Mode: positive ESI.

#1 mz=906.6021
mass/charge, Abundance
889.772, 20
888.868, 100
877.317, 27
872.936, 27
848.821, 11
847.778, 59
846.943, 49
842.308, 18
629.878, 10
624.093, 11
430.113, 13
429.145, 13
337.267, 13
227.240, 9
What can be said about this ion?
Tentative composition C47H89NO13P+. Some main peaks are unassigned, so the spectrum may be mixed. RT 54.0 min.

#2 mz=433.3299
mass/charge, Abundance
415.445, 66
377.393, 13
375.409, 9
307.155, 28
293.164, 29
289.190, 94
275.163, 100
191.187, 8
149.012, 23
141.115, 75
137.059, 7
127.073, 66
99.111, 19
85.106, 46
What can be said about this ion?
Composition C27H45O4+; not identified further. A better scan would help confirm this. Some main peaks are unassigned, so the spectrum may be mixed. RT 52.1 min.

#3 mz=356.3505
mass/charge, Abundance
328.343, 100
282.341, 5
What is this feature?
Composition C22H46NO2+; not identified further. RT 53.0 min.

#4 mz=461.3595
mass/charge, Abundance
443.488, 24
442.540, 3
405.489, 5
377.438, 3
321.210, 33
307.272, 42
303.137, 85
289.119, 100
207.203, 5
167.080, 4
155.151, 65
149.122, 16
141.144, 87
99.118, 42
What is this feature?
Composition C29H49O4+; not identified further. A better scan would help confirm this. Some main peaks are unassigned, so the spectrum may be mixed. RT 53.9 min.

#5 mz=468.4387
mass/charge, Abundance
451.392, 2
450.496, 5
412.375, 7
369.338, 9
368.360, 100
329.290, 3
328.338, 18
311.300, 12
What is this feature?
Tentative composition C29H58NO3+. A better scan would help confirm this. Some main peaks are unassigned, so the spectrum may be mixed. RT 52.9 min.

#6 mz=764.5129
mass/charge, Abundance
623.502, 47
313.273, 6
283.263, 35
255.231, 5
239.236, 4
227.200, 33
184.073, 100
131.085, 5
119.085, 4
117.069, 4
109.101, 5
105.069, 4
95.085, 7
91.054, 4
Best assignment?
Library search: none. No formula scored well. By mass alone: 109.101 C8H13+, 95.085 C7H11+. RT 53.5 min.

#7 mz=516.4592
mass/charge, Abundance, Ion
404.212, 11, 
305.341, 7, 
196.116, 7, C7H18NO5+
190.179, 6, C10H24NO2+
149.059, 10, C9H9O2+
135.028, 100, C4H7O5+
132.138, 14, C7H18NO+
117.018, 43, C4H5O4+
95.128, 6, 
95.085, 13, C7H11+
Which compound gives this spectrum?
Tentative composition C30H62NO5+. Estimated probability 0.80. RT 53.7 min.
Possible structures for C30H58O5 [M+NH4]+ (probability): tridecyl 2-(2-oxo-2-tridecoxyethoxy)acetate, CCCCCCCCCCCCCOC(=O)COCC(=O)OCCCCCCCCCCCCC, p=12%; ditridecyl 2-hydroxybutanedioate, CCCCCCCCCCCCCOC(=O)CC(O)C(=O)OCCCCCCCCCCCCC, p=4%; bis(11-methyldodecyl) 2-hydroxybutanedioate, CC(C)CCCCCCCCCCOC(=O)CC(O)C(=O)OCCCCCCCCCCC(C)C, p=4%; something else, p=80%

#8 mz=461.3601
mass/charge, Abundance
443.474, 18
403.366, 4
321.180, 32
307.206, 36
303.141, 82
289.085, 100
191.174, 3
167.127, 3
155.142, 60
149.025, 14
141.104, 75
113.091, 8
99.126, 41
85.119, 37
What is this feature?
Composition C29H49O4+; not identified further. A better scan would help confirm this. Some main peaks are unassigned, so the spectrum may be mixed. RT 52.8 min.

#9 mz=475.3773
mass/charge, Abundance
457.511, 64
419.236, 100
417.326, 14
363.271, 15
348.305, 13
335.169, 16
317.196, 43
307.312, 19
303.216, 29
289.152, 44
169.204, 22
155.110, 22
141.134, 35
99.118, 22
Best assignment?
Tentative composition C30H51O4+. A better scan would help confirm this. Some main peaks are unassigned, so the spectrum may be mixed. RT 52.4 min.

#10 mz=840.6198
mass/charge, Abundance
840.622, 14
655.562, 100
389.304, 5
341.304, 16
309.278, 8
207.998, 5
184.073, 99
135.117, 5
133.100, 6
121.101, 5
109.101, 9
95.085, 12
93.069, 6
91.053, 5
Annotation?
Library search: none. No formula scored well. By mass alone: 135.117 C10H15+, 121.101 C9H13+, 109.101 C8H13+, 95.085 C7H11+, 93.069 C7H9+. RT 52.9 min.

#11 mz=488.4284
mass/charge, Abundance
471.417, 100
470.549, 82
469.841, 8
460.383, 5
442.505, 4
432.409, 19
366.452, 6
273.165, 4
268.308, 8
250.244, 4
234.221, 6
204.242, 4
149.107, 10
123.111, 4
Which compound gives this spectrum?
Tentative composition C28H58NO5+. A better scan would help confirm this. Some main peaks are unassigned, so the spectrum may be mixed. RT 53.6 min.

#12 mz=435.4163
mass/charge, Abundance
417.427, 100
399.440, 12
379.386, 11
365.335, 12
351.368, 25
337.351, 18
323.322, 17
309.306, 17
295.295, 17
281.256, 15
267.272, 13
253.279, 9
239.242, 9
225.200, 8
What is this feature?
Composition C29H55O2+; not identified further. A better scan would help confirm this. Some main peaks are unassigned, so the spectrum may be mixed. RT 53.7 min.

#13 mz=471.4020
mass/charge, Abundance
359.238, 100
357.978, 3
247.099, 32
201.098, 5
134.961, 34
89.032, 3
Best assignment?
Composition C28H55O5+; not identified further. A better scan would help confirm this. Some main peaks are unassigned, so the spectrum may be mixed. RT 53.6 min.

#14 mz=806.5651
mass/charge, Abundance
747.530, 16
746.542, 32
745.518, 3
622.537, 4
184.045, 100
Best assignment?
Tentative composition C46H81NO8P+. RT 53.1 min.

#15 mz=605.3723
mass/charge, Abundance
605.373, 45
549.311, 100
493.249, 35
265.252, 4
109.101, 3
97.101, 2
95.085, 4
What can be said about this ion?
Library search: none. Ranked ion formulas (unconfirmed): C38H54O4P+ (score 0.46, explains 100%); C27H57O14+ (score 0.37, explains 100%); C28H53N4O10+ (score 0.12, explains 100%). Neutral losses: C4H8 to 549.311. RT 54.1 min.

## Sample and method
Source: Homo sapiens
Acquired on: LTQ Orbitrap Velos
Study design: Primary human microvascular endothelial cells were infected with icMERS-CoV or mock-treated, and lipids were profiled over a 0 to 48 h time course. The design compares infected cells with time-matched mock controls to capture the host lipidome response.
Extract: MPLEx chloroform phase (lipids)
Treatment: icMERS-CoV infection
Time: 24 h
Material: primary human microvascular endothelial cells
Method: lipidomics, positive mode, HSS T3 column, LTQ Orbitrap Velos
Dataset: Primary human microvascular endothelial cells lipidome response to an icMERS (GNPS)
